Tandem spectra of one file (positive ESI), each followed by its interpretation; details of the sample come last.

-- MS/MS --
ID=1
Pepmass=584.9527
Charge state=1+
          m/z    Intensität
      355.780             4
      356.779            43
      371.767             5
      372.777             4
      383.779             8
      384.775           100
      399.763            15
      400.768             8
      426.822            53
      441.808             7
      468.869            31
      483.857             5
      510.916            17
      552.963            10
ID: Reads as inorganic or metal-containing ion. RT 3365 s.

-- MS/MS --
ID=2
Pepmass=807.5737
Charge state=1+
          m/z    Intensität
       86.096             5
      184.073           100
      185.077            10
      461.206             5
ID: Probably PC 38:6, C46H80NO8P, as [M+H]+. The selected precursor is its M+1 isotope peak. RT 3364 s.

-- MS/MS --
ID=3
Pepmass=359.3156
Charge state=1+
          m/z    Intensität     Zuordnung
       55.018             4
       57.070             6       C4H9+
       69.070             3
       71.086             6      C5H11+
       73.047             4
       81.070             4
       91.057             4
       95.085             5      C7H11+
       96.995             4
       99.044           100     C5H7O2+
      100.047            33
      109.101             3
      123.117             3
      270.141             4
      341.307             3
ID: Probably MG 18:0, C21H42O4, as [M+H]+. RT 3365 s.

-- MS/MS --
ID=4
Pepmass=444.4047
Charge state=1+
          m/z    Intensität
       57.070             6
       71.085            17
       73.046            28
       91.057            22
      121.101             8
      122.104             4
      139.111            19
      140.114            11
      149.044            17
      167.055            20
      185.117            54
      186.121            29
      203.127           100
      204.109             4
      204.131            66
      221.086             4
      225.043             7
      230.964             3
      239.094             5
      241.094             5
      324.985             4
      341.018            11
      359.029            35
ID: Likely formula C26H50O4 ([M+NH4]+, ion C26H54NO4+). Much of the strong signal is not assigned to this ion. RT 3362 s.

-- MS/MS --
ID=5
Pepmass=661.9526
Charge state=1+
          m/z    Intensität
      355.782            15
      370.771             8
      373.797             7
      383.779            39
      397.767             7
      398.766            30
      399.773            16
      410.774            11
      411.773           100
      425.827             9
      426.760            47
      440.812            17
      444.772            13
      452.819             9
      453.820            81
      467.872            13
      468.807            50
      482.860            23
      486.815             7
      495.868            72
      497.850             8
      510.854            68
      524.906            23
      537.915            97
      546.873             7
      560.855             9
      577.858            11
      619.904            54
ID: Reads as inorganic or metal-containing ion. RT 3352 s.

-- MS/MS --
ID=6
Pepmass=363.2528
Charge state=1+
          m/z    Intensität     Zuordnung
       57.070            29       C4H9+
      117.985             4
      138.999             4
      149.023           100     C8H5O3+
      212.088             5
      251.047             5
ID: Tentatively Diheptyl phthalate, CCCCCCCOC(=O)c1ccccc1C(=O)OCCCCCCC or a related isomer (C22H34O4, [M+H]+). Class: Benzene and substituted derivatives. RT 3358 s.
Candidates for C22H34O4 [M+H]+, with the chance of each: 0.30 Diisoheptyl phthalate, CC(C)CCCCOC(=O)c1ccccc1C(=O)OCCCCC(C)C; 0.13 Diheptyl phthalate, CCCCCCCOC(=O)c1ccccc1C(=O)OCCCCCCC; 0.08 bis(4,4-dimethylpentyl) benzene-1,2-dicarboxylate, CC(C)(C)CCCOC(=O)c1ccccc1C(=O)OCCCC(C)(C)C; 0.05 bis(2-ethylpentyl) benzene-1,2-dicarboxylate, CCCC(CC)COC(=O)c1ccccc1C(=O)OCC(CC)CCC; 0.05 bis(4-methylhexyl) benzene-1,2-dicarboxylate, CCC(C)CCCOC(=O)c1ccccc1C(=O)OCCCC(C)CC; 0.39 none of these

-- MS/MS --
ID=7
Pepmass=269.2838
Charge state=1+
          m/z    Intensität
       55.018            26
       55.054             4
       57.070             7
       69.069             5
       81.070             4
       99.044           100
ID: Ion formula probably C18H37O+. Much of the strong signal is not assigned to this ion. RT 3369 s.

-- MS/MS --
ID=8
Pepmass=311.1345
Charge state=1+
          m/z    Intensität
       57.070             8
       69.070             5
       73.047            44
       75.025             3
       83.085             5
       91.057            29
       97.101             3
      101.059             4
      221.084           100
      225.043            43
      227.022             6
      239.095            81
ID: Reads as siloxane background ion. RT 3348 s.

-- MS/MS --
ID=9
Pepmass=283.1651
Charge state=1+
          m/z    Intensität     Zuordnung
       55.018            14      C3H3O+
       88.076            55    C4H10NO+
      142.086           100   C7H12NO2+
ID: Ion formula probably C14H23N2O4+. RT 3347 s.

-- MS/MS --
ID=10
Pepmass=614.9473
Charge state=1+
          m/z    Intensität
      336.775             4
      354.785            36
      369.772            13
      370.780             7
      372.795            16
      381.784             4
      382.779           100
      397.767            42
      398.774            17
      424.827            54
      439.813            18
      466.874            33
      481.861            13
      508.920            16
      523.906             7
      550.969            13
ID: Reads as inorganic or metal-containing ion. RT 3365 s.

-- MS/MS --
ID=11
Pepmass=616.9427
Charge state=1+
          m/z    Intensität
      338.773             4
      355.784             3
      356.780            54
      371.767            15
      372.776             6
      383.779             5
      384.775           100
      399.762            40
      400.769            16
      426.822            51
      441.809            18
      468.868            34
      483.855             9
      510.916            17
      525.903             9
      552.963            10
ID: Reads as inorganic or metal-containing ion. RT 3348 s.

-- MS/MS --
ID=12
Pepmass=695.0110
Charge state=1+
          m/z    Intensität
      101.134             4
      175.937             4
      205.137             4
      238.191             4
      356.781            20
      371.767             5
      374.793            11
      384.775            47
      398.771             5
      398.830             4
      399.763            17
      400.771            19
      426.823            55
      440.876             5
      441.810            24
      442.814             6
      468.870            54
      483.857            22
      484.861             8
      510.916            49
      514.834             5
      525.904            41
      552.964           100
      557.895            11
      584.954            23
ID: Reads as inorganic or metal-containing ion. RT 3351 s.

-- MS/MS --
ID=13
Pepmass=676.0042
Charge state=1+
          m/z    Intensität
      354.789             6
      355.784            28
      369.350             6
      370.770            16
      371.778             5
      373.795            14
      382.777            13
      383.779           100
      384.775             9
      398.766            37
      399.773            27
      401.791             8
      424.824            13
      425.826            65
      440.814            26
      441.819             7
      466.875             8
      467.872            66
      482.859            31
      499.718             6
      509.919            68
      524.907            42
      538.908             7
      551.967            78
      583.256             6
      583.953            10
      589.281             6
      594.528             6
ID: Reads as inorganic or metal-containing ion. RT 3356 s.

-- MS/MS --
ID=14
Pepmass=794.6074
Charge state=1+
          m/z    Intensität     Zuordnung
       86.096             7     C5H12N+
      165.954             4
      184.073           100  C5H15NO4P+
      414.499             4
ID: Likely formula C46H84NO7P ([M+H]+, ion C46H85NO7P+). Class: Glycerophospholipids. RT 3351 s.

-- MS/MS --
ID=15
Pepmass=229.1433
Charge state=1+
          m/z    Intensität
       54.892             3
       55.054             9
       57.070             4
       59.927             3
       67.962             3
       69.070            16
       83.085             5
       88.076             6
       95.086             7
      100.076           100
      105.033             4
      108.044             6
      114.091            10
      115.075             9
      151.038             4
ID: Ion formula probably C12H21O4+. This ion alone may not settle the call. Much of the strong signal is not assigned to this ion. RT 3345 s.

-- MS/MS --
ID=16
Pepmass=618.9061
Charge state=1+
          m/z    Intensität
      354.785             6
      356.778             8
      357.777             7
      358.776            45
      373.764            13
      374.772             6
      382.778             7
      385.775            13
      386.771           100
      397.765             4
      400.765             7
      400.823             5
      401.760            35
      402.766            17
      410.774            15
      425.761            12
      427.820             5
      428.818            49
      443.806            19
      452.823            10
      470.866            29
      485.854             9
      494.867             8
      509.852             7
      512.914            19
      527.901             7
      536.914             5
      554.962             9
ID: Reads as inorganic or metal-containing ion. RT 3355 s.

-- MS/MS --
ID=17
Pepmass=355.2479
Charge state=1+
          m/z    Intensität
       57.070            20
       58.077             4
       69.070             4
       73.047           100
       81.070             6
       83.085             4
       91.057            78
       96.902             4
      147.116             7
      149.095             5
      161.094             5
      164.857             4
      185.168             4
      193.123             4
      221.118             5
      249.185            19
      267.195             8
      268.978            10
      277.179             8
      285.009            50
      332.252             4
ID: Reads as siloxane background ion. RT 3357 s.

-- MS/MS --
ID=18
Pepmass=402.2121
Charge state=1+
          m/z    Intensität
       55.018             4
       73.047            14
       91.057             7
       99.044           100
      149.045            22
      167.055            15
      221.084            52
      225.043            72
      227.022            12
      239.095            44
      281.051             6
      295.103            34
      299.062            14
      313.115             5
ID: Reads as siloxane background ion. RT 3352 s.

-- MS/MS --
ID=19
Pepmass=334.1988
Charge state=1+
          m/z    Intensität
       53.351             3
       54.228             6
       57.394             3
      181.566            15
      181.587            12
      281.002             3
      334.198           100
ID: Ion formula probably C17H29NNaO4+. This ion alone may not settle the call. RT 3354 s.

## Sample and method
Sample origin: Homo sapiens
Acquired on: Orbitrap Eclipse
Preparation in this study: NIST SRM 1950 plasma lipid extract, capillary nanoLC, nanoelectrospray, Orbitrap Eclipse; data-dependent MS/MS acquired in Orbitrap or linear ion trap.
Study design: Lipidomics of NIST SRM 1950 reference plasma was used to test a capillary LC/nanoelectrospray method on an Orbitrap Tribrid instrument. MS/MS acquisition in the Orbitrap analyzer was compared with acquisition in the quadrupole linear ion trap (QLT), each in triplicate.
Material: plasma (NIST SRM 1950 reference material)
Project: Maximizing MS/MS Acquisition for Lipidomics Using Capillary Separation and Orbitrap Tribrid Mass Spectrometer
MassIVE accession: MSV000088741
